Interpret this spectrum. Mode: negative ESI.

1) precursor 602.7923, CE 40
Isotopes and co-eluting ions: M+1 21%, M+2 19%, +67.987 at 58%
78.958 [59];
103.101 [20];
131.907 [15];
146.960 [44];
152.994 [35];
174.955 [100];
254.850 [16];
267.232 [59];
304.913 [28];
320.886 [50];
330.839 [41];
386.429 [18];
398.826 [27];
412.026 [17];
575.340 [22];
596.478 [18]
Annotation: Likely inorganic or metal-containing ion. Eluted at 11.8 min.

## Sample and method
Sample origin: Edwardsiella tarda
Mass spectrometer: Agilent 6470A
Preparation in this study: Cells grown in M9 with or without Arg for 5 h, quenched in cold methanol, extracted with methanol, dried, redissolved in 80% methanol; Vanquish UHPLC with C18 column, Orbitrap MS, Compound Discoverer.
Sample: strain: ATCC 15947; material: Bacterial cells; treatment: exogenous L-arginine; time: 5 h; medium: M9 minimal medium
Dataset: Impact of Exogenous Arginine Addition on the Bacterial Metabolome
